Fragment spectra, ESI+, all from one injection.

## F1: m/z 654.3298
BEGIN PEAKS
154.827:4
393.083:7
469.099:6
473.939:4
524.422:4
525.181:20 "C25H35O8P2+"
581.243:100 "C29H43O8P2+ loss of C4H11N"
637.304:37 "C33H51O8P2+ loss of NH3"
END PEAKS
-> Ion formula probably C33H54NO8P2+. (p = 0.58). RT = 470 s.
Chance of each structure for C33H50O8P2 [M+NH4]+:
- CC(C)(C)c1ccc(OP2(=O)OCC3(CO2)COP(=O)(Oc2ccc(C(C)(C)C)cc2C(C)(C)C)OC3)c(C(C)(C)C)c1 (0.33)
- other (0.67)

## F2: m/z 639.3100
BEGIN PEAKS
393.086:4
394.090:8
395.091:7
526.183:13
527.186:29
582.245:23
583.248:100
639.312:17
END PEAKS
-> Mass differences fit C4H8 to 583.248. Formula candidates: C31H47N2O12+ (66% of fragment height). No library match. RT = 471 s

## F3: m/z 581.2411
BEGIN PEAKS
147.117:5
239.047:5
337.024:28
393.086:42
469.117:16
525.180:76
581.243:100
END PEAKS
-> Mass differences fit C4H8 to 525.180. Small ions: 147.117 C11H15+. Formula candidates: C29H43O8P2+ (96% of fragment height). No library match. RT = 475 s

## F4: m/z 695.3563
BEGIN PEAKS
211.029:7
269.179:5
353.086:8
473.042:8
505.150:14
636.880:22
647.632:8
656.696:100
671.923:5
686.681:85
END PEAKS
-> Ion formula probably C35H57N2O8P2+. This ion alone may not settle the call. Much of the strong signal is not assigned to this ion. RT = 481 s

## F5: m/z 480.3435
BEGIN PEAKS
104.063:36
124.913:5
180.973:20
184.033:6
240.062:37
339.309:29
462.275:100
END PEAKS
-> Ion formula C24H51NO6P+; adduct and structure open. A better scan would help confirm this. RT = 487 s

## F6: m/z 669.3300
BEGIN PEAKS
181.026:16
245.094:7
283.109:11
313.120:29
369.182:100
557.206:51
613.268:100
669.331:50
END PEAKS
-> Mass differences fit C4H8 to 613.268. Formula candidates: C34H55O9P2+ (100% of fragment height). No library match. RT = 489 s

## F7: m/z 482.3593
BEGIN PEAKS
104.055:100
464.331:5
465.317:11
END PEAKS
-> Ion formula probably C24H53NO6P+. A better scan would help confirm this. Much of the strong signal is not assigned to this ion. RT = 492 s

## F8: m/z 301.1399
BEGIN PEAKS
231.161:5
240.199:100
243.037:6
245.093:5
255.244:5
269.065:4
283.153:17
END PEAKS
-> Ion formula C16H22NaO4+; adduct and structure open. This ion alone may not settle the call. RT = 496 s

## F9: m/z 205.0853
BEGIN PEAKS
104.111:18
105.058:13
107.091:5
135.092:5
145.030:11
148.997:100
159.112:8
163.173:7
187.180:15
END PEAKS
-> Ion formula probably C12H13O3+. A better scan would help confirm this. Much of the strong signal is not assigned to this ion. RT = 502 s

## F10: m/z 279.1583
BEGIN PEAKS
149.023:100 "C8H5O3+"
END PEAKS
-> [M+H]+ of C16H22O4; a weak lead is Dibutyl phthalate, CCCCOC(=O)c1ccccc1C(=O)OCCCC or something close to it. Class: Benzene and substituted derivatives. (p = 0.52). RT = 505 s.
Chance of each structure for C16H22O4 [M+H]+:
- Dibutyl phthalate, CCCCOC(=O)c1ccccc1C(=O)OCCCC (0.52)
- Diisobutyl phthalate, CC(C)COC(=O)c1ccccc1C(=O)OCC(C)C (0.07)
- MEHP, CCCCC(CC)COC(=O)c1ccccc1C(=O)O (0.05)
- other (0.36)

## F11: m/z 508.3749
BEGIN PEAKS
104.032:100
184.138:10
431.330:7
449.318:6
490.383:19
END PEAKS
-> Ion formula probably C26H55NO6P+. A better scan would help confirm this. Much of the strong signal is not assigned to this ion. RT = 507 s

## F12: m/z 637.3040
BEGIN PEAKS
337.024:7 "C11H15O8P2+"
393.086:19 "C15H23O8P2+"
525.180:24 "C25H35O8P2+"
581.243:67 "C29H43O8P2+ loss of C4H8"
637.305:100 "C33H51O8P2+ (precursor)"
END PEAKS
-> [M+H]+ of C33H50O8P2; best candidate, uncertain: CC(C)(C)c1ccc(OP2(=O)OCC3(CO2)COP(=O)(Oc2ccc(C(C)(C)C)cc2C(C)(C)C)OC3)c(C(C)(C)C)c1. A better scan would help confirm this. (p = 0.60). RT = 508 s.
Chance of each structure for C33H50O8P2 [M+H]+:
- CC(C)(C)c1ccc(OP2(=O)OCC3(CO2)COP(=O)(Oc2ccc(C(C)(C)C)cc2C(C)(C)C)OC3)c(C(C)(C)C)c1 (0.60)
- other (0.40)

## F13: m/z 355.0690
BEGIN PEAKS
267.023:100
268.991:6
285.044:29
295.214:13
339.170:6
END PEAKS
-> Likely siloxane background ion. A better scan would help confirm this. (p = 0.93). RT = 513 s

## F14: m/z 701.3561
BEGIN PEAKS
189.031:14 "C7H10O4P+"
241.063:22 "C11H14O4P+"
245.094:38 "C11H18O4P+"
401.209:100 "C20H34O6P+"
END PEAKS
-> Ion formula probably C35H59O10P2+. (p = 0.75). RT = 514 s

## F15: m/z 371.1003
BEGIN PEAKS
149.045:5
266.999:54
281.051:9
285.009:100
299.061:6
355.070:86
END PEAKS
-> Likely siloxane background ion. A better scan would help confirm this. (p = 0.93). RT = 520 s

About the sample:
Species: Homo sapiens
Mass spectrometer: LTQ Velos ETD
Method: LC-MS/MS lipidomics, positive mode
Clinical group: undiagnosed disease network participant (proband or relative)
Material: blood plasma
Project: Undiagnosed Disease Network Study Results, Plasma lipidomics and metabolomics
